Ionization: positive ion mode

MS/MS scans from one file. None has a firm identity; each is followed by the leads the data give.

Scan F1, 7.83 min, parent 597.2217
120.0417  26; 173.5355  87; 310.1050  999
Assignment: Ion C32H34N2NaO8+, likely [2M+Na]+ of C16H17NO4; structure open. Likely class: Cinnamic acids and derivatives. This ion alone may not settle the call.
Annotated peaks: 310.1050 = C16H17NNaO4+

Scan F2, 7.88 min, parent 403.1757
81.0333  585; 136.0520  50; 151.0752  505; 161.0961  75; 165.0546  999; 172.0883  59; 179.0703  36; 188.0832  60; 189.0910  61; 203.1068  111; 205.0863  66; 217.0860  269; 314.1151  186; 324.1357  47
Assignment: [M+H]+ of C22H26O7; a weak lead is Magnone a, COc1ccc(C(=O)C2COC(c3ccc(OC)c(OC)c3)C2CO)cc1OC or something close to it. Likely class: Furanoid lignans.
Chance of each structure for C22H26O7 [M+H]+: Magnone a, COc1ccc(C(=O)C2COC(c3ccc(OC)c(OC)c3)C2CO)cc1OC, p=33% | none of these, p=67%
Annotated peaks: 314.1151 = C18H18O5+• | 217.0860 = C13H13O3+ | 205.0863 = C12H13O3+ | 203.1068 = C13H15O2+ | 189.0910 = C12H13O2+ | 165.0546 = C9H9O3+ | 161.0961 = C11H13O+ | 151.0752 = C9H11O2+ | 81.0333 = C5H5O+

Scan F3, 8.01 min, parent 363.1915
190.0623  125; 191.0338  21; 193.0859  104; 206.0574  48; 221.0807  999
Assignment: Tentatively COc1cc(C=CC(=O)NCCCN2CCCC2=O)cc(OC)c1OC (C19H26N2O5, [M+H]+). Likely class: Cinnamic acids and derivatives.
Chance of each structure for C19H26N2O5 [M+H]+: COc1cc(C=CC(=O)NCCCN2CCCC2=O)cc(OC)c1OC, p=68% | COc1cc(C=CC(=O)N2CCC(N(C)C)CC2=O)cc(OC)c1OC, p=3% | none of these, p=29%
Annotated peaks: 221.0807 = C12H13O4+ | 193.0859 = C11H13O3+ | 190.0623 = C11H10O3+•

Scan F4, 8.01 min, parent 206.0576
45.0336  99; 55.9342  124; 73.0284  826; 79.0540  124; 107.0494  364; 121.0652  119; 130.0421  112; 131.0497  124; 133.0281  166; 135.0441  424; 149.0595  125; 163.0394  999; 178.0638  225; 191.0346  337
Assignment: Probably not a sample metabolite as such: calcium adduct ion, CaC5H14N2O4+.

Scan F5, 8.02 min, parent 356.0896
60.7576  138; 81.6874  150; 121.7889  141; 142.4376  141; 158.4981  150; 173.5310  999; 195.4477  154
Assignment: Composition C17H19KNO5+; not identified further. This ion alone may not settle the call. Some main peaks are unassigned, so the spectrum may be mixed.

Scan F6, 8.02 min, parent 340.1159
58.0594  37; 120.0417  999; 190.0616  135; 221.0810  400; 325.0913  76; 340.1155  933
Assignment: [M+Na]+ of C17H19NO5, probably Piperlongumine, COc1cc(C=CC(=O)N2CCC=CC2=O)cc(OC)c1OC. Likely class: Cinnamic acids and derivatives.
Chance of each structure for C17H19NO5 [M+Na]+: Piperlongumine, COc1cc(C=CC(=O)N2CCC=CC2=O)cc(OC)c1OC, p=83% | COc1cc(C=CC(=O)N2C=CC(=O)CC2)cc(OC)c1OC, p=3% | none of these, p=14%
Annotated peaks: 340.1155 = precursor | 221.0810 = C12H13O4+ | 190.0616 = C12H9NNa+ | 120.0417 = C5H7NNaO+

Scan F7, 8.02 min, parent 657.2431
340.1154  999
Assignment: Best ion formula, uncertain: C34H38N2NaO10+.
Annotated peaks: 340.1154 = C17H19NNaO5+

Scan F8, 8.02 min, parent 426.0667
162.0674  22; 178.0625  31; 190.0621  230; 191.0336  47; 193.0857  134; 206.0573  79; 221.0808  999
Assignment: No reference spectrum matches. Ranked ion formulas (unconfirmed): C23H18Cl2NO3+ (100% of fragment height).

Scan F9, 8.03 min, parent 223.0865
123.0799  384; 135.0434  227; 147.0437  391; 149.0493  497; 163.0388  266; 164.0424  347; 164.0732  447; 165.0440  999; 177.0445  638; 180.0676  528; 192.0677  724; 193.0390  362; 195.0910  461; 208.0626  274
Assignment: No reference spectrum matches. Ranked ion formulas (unconfirmed): C14H11N2O+ (52% of fragment height). Mass differences fit CO to 195.0910, C2H6O to 177.0445. Small ions: 123.0799 C8H11O+.

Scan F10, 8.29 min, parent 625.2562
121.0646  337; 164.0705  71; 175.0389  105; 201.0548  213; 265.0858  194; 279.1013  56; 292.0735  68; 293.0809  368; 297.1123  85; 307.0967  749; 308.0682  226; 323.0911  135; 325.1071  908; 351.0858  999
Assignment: [M+H]+ of C36H36N2O8; probably Grossamide or its isomer, COc1cc(C2Oc3c(OC)cc(C=CC(=O)NCCc4ccc(O)cc4)cc3C2C(=O)NCCc2ccc(O)cc2)ccc1O or a near isomer. Likely class: 2-arylbenzofuran flavonoids.
Chance of each structure for C36H36N2O8 [M+H]+: Grossamide or its isomer, COc1cc(C2Oc3c(OC)cc(C=CC(=O)NCCc4ccc(O)cc4)cc3C2C(=O)NCCc2ccc(O)cc2)ccc1O, p=36% | COc1cc(C=C(C(=O)NCCc2ccc(O)cc2)C(=Cc2ccc(O)c(OC)c2)C(=O)NCCc2ccc(O)cc2)ccc1O, p=5% | COc1cc(O)cc(C2Oc3c(OC)cc(C=CC(=O)NCCc4ccc(O)cc4)cc3C2C(=O)NCCc2ccc(O)cc2)c1, p=3% | none of these, p=56%
Annotated peaks: 351.0858 = C20H15O6+ | 325.1071 = C19H17O5+ | 323.0911 = C19H15O5+ | 308.0682 = C18H12O5+• | 307.0967 = C19H15O4+ | 297.1123 = C18H17O4+ | 293.0809 = C18H13O4+ | 279.1013 = C18H15O3+ | 265.0858 = C17H13O3+ | 201.0548 = C12H9O3+ | 175.0389 = C10H7O3+ | 164.0705 = C9H10NO2+ | 121.0646 = C8H9O+

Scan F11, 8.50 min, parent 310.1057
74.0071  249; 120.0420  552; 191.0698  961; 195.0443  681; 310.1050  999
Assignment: Ion C16H17NNaO4+, likely [M+Na]+ of C16H17NO4; structure open.
Chance of each structure for C16H17NO4 [M+Na]+: Noroxymorphone, O=C1CCC2(O)C3Cc4ccc(O)c5c4C2(CCN3)C1O5, p=30% | none of these, p=70%
Annotated peaks: 310.1050 = precursor | 195.0443 = C13H7O2+ | 191.0698 = C11H11O3+ | 120.0420 = C5H7NNaO+

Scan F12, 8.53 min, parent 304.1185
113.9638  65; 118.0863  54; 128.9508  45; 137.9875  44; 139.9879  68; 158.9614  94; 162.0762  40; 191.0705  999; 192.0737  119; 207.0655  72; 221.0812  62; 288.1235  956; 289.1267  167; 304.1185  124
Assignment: Best ion formula, uncertain: C16H18NO5+.

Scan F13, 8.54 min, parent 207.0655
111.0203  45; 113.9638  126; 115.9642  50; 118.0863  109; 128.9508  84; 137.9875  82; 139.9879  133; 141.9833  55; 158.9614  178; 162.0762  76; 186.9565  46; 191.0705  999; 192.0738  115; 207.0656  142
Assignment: Best ion formula, uncertain: C11H11O4+.

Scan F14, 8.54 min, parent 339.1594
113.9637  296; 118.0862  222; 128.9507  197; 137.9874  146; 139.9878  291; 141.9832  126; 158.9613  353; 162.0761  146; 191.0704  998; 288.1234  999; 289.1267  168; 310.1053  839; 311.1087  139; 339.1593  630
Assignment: Composition C21H23O4+; not identified further. This scan alone may not settle the call. Some main peaks are unassigned, so the spectrum may be mixed.

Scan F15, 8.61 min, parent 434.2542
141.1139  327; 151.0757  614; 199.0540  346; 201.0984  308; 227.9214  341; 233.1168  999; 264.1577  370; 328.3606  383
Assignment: Best ion formula, uncertain: C24H36NO6+. This scan alone may not settle the call.
Annotated peaks: 233.1168 = C14H17O3+ | 151.0757 = C9H11O2+

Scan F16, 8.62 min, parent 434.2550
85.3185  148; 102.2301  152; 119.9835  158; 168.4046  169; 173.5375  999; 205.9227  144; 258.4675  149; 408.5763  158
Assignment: Best ion formula, uncertain: C24H36NO6+. This scan alone may not settle the call. Some main peaks are unassigned, so the spectrum may be mixed.

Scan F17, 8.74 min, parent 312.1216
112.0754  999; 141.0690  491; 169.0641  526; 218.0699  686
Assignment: Composition C16H19NNaO4+; not identified further. This scan alone may not settle the call.
Annotated peaks: 169.0641 = C12H9O+ | 141.0690 = C11H9+ | 112.0754 = C6H10NO+

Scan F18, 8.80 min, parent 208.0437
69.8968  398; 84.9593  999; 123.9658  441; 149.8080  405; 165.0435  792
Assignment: Likely inorganic or metal-containing ion.

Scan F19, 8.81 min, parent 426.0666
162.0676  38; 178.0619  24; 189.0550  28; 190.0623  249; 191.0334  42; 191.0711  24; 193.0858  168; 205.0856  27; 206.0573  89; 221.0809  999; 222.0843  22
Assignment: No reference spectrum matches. Formula: undetermined.

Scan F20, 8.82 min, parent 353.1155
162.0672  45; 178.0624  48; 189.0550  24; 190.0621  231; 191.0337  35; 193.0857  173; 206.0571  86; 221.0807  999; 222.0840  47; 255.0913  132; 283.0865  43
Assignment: Probably not a sample metabolite as such: calcium adduct ion, CaC15H23NO6+.

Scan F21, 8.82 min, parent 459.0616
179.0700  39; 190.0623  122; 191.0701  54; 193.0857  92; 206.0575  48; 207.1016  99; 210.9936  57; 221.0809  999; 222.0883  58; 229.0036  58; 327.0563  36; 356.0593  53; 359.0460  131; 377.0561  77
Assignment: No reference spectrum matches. Ranked ion formulas (unconfirmed): C19H15N4O8S+ (100% of fragment height).

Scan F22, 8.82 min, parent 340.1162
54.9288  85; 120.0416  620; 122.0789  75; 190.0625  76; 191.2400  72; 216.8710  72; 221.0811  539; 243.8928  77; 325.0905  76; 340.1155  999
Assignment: [M+Na]+ of C17H19NO5, probably Piperlongumine, COc1cc(C=CC(=O)N2CCC=CC2=O)cc(OC)c1OC. Likely class: Cinnamic acids and derivatives.
Chance of each structure for C17H19NO5 [M+Na]+: Piperlongumine, COc1cc(C=CC(=O)N2CCC=CC2=O)cc(OC)c1OC, p=80% | COc1cc(C=CC(=O)N2C=CC(=O)CC2)cc(OC)c1OC, p=3% | none of these, p=17%
Annotated peaks: 340.1155 = precursor | 325.0905 = C16H16NNaO5+• | 221.0811 = C12H13O4+ | 190.0625 = C12H9NNa+ | 120.0416 = C5H7NNaO+

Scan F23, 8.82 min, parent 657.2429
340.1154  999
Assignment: Best ion formula, uncertain: C34H38N2NaO10+.
Annotated peaks: 340.1154 = C17H19NNaO5+

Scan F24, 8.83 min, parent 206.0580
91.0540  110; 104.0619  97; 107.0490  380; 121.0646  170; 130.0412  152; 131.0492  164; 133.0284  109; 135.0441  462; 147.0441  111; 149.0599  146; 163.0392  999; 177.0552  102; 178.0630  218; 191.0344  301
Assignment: Probably not a sample metabolite as such: calcium adduct ion, CaC5H14N2O4+.

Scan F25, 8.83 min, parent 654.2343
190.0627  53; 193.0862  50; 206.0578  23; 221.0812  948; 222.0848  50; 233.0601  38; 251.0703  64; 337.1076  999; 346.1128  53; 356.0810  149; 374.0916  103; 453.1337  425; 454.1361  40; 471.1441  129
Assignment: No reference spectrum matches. Ranked ion formulas (unconfirmed): C34H38N3NaO7P+ (100% of fragment height).

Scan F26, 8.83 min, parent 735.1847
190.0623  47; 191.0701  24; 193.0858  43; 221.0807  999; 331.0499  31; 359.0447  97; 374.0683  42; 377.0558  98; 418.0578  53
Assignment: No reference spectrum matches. Ranked ion formulas (unconfirmed): C26H39O24+ (100% of fragment height); C27H35N4O20+ (100% of fragment height). The first would be C26H38O24 as [M+H]+. If C26H39O24+: assigned ions: 377.0558 C10H17O15+, 359.0447 C10H15O14+, 221.0807 C12H13O4+, 193.0858 C11H13O3+.

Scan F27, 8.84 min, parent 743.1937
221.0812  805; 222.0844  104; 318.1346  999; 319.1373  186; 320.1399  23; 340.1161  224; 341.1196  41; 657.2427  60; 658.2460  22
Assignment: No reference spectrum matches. Ranked ion formulas (unconfirmed): C34H35N2O17+ (87% of fragment height).

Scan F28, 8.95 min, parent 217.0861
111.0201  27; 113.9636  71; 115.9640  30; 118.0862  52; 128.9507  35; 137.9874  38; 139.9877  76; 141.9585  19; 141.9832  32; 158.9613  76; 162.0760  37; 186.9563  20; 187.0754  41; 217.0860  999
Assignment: Composition C13H13O3+; not identified further. This scan alone may not settle the call.

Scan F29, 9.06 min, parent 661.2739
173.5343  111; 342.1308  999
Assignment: [2M+Na]+ of C17H21NO5; probably Dihydropiplartine, COc1cc(C=CC(=O)N2CCCCC2=O)cc(OC)c1OC or a near isomer. This ion alone may not settle the call.
Annotated peaks: 342.1308 = C17H21NNaO5+
